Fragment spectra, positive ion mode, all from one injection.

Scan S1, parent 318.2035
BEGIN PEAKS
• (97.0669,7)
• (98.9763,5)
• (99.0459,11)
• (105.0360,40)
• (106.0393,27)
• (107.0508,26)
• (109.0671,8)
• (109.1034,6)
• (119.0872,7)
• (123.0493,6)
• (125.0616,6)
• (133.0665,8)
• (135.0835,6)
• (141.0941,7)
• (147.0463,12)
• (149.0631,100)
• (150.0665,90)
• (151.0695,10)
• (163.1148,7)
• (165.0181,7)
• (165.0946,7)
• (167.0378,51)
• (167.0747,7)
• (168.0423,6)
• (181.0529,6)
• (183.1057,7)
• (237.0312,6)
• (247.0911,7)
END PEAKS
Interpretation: Tentative composition C19H28NO3+. A better scan would help confirm this. Much of the strong signal is not assigned to this ion. Observed at 3.5 min.

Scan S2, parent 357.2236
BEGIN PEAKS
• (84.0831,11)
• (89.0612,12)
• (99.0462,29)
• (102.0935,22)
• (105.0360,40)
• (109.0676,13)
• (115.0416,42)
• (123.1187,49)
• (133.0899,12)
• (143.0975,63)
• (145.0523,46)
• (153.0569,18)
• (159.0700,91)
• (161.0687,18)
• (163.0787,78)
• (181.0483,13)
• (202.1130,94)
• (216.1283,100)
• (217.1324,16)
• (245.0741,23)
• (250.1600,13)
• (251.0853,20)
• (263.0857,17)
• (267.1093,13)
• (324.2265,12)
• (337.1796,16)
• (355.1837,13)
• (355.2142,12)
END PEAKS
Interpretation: Low-mass fragments fit 123.1187 C9H15+, 89.0612 C4H9O2+. Observed at 3.5 min.

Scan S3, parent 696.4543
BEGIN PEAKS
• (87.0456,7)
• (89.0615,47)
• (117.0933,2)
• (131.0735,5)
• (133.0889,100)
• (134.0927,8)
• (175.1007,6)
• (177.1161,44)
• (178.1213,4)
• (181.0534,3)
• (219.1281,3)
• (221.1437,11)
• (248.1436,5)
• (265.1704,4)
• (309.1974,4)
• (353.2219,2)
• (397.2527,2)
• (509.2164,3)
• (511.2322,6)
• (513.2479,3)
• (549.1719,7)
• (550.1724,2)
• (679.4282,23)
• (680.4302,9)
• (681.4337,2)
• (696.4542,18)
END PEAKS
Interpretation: Ranked ion formulas (unconfirmed): C34H66NO13+, score 0.21; C38H67NO8P+, score 0.09. Precursor loses NH3 to 679.4282. Low-mass fragments fit 89.0615 C4H9O2+, 87.0456 C4H7O2+. Observed at 3.5 min.

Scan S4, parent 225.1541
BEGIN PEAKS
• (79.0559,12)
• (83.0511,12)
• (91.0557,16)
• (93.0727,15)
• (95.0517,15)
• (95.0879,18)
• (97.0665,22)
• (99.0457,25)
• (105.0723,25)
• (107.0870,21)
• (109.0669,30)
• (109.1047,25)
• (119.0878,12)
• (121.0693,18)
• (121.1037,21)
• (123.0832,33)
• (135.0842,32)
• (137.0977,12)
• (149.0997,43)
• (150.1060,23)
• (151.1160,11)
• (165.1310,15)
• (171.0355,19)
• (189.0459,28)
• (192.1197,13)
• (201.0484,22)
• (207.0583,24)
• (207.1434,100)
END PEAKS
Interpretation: Precursor loses H2O to 207.1434. Observed at 3.5 min.

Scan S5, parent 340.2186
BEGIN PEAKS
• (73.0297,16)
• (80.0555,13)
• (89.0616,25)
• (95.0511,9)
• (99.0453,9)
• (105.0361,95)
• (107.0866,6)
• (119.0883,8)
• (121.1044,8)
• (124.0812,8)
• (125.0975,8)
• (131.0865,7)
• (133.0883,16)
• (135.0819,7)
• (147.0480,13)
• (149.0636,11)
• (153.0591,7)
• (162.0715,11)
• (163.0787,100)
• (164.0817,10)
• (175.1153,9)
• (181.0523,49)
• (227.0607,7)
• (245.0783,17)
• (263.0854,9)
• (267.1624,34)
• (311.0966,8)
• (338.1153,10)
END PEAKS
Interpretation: Low-mass fragments fit 107.0866 C8H11+, 95.0511 C6H7O+, 89.0616 C4H9O2+, 73.0297 C3H5O2+. Observed at 3.6 min.

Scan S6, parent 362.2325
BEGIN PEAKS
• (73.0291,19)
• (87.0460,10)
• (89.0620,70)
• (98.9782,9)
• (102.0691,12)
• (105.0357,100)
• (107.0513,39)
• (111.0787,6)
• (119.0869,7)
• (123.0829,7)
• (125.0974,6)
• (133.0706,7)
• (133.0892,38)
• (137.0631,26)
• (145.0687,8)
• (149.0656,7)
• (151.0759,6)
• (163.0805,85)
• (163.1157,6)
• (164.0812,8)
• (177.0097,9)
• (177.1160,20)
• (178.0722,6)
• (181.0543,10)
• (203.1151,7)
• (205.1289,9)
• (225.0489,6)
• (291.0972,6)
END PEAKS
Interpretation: Low-mass fragments fit 87.0460 C4H7O2+, 73.0291 C3H5O2+. Observed at 3.6 min.

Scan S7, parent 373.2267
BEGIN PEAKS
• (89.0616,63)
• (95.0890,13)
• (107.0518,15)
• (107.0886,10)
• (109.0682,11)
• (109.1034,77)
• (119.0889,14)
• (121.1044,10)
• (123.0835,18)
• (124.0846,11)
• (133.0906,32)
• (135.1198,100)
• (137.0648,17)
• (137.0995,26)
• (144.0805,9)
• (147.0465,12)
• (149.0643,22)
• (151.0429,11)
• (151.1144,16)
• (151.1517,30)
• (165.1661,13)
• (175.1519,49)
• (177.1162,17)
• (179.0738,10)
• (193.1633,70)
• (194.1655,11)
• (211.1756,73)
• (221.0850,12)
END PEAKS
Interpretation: Precursor loses C6H10O5 to 211.1756, C6H12O6 to 193.1633. Low-mass fragments fit 89.0616 C4H9O2+. Observed at 3.6 min.

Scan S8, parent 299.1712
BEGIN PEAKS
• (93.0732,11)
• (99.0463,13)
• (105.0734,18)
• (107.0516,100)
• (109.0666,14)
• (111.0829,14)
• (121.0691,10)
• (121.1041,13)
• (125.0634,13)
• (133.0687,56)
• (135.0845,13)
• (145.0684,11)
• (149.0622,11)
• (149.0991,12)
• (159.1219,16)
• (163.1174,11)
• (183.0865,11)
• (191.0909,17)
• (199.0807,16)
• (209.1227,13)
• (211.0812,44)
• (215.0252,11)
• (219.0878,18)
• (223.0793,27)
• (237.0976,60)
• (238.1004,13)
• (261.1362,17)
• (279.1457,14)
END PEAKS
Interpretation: Low-mass fragments fit 109.0666 C7H9O+. Observed at 3.7 min.

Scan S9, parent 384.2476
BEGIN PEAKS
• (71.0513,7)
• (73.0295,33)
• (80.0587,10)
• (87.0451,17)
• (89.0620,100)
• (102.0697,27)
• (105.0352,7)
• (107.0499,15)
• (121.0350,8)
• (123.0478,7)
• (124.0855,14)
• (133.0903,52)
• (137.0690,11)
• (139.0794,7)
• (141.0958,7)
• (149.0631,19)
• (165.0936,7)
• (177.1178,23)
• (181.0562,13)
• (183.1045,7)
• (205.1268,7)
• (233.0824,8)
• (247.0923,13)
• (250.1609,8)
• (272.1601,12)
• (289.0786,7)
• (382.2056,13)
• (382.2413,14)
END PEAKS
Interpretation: Low-mass fragments fit 87.0451 C4H7O2+, 73.0295 C3H5O2+. Observed at 3.7 min.

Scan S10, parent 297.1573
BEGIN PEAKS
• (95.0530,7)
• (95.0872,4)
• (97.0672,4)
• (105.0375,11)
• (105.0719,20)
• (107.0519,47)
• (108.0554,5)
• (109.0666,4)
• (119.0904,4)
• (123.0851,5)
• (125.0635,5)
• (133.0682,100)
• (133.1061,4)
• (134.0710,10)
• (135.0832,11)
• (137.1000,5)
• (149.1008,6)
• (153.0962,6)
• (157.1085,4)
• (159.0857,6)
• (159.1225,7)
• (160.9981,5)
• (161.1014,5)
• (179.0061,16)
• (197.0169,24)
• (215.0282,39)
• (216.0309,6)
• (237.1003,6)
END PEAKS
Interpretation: Tentative composition C18H21N2O2+. A better scan would help confirm this. Much of the strong signal is not assigned to this ion. Observed at 3.7 min.

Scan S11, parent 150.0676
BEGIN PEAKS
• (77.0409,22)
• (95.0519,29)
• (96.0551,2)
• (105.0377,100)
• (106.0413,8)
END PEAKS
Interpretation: Tentative composition C7H8N3O+. A better scan would help confirm this. Much of the strong signal is not assigned to this ion. Observed at 3.7 min.

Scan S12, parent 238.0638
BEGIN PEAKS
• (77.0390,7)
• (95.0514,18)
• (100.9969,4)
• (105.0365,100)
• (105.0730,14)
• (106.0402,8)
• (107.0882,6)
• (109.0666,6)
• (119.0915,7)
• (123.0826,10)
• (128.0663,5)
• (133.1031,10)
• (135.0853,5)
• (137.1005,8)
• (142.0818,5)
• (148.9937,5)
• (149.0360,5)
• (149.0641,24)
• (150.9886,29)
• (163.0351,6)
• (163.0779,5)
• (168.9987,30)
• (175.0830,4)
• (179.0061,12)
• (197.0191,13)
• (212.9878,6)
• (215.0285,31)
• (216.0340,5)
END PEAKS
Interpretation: Low-mass fragments fit 123.0826 C8H11O+, 109.0666 C7H9O+. Observed at 3.8 min.

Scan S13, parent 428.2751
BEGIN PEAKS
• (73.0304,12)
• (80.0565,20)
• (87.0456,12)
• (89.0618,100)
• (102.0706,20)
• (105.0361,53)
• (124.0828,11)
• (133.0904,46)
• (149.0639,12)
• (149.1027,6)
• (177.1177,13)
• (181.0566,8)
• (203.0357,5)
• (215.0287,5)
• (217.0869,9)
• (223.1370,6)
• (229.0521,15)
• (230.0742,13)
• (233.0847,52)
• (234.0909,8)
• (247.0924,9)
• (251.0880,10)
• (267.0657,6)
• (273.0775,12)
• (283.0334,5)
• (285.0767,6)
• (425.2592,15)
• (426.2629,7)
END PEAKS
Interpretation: Low-mass fragments fit 89.0618 C4H9O2+, 87.0456 C4H7O2+, 73.0304 C3H5O2+. Observed at 3.8 min.

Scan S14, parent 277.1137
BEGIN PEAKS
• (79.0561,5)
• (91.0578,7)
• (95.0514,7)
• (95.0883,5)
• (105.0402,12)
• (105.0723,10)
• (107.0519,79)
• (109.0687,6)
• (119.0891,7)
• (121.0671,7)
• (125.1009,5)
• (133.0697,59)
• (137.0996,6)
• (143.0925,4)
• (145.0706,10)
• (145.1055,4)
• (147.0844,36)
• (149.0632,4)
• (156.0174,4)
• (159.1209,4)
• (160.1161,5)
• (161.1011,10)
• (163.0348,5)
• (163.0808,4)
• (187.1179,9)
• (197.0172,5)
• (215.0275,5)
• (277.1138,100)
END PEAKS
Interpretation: Precursor loses C5H8O4 to 145.0706. Low-mass fragments fit 79.0561 C6H7+. Observed at 3.9 min.

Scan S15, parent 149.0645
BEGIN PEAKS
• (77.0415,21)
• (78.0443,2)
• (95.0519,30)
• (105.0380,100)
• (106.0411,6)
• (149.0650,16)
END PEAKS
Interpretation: Ranked ion formulas (unconfirmed): C6H13O2S+, score 0.36. Observed at 4.0 min.

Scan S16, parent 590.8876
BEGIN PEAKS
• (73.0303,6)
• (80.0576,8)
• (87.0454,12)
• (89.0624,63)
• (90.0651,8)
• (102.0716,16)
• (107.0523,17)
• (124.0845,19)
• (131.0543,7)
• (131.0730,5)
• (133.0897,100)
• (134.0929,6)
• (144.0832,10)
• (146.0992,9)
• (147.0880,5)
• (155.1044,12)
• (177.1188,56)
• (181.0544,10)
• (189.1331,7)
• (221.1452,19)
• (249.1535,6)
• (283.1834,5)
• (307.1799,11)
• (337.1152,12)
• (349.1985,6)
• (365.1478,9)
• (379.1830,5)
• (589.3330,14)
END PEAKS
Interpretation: Low-mass fragments fit 87.0454 C4H7O2+, 73.0303 C3H5O2+. Observed at 4.1 min.

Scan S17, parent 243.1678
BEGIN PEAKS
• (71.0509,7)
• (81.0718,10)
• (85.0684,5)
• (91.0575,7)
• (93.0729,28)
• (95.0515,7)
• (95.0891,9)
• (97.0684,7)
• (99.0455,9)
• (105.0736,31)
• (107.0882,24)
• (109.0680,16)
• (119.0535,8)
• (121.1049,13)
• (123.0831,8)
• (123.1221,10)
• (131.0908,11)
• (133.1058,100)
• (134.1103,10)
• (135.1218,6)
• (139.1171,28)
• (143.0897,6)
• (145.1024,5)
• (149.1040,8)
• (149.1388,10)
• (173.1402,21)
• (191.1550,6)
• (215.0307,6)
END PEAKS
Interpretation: Low-mass fragments fit 149.1388 C5H17N4O+. Observed at 4.2 min.

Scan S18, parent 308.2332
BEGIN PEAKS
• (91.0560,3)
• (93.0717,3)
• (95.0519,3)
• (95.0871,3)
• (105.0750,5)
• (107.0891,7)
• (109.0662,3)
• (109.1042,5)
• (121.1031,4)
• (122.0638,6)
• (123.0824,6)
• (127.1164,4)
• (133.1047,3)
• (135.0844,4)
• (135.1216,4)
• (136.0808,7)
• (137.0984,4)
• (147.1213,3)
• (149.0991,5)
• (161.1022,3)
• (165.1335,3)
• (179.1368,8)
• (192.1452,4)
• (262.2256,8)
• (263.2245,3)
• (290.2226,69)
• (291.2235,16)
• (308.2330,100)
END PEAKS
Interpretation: Ranked ion formulas (unconfirmed): C17H30N3O2+, score 0.49. Precursor loses H2O to 290.2226, CH2O2 to 262.2256. Low-mass fragments fit 123.0824 C8H11O+, 121.1031 C9H13+. Observed at 4.2 min.

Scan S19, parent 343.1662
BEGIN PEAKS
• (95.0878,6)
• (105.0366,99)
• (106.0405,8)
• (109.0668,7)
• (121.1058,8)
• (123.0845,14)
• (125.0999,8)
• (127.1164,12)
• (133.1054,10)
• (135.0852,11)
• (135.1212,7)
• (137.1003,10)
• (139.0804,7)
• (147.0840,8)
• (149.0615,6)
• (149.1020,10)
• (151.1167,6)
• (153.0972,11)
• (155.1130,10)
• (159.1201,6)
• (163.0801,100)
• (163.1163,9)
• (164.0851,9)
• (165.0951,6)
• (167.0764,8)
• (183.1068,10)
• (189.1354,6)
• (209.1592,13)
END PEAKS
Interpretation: Low-mass fragments fit 109.0668 C7H9O+. Observed at 4.3 min.

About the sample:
Sample origin: Homo sapiens
Mass spectrometer: maXis
Preparation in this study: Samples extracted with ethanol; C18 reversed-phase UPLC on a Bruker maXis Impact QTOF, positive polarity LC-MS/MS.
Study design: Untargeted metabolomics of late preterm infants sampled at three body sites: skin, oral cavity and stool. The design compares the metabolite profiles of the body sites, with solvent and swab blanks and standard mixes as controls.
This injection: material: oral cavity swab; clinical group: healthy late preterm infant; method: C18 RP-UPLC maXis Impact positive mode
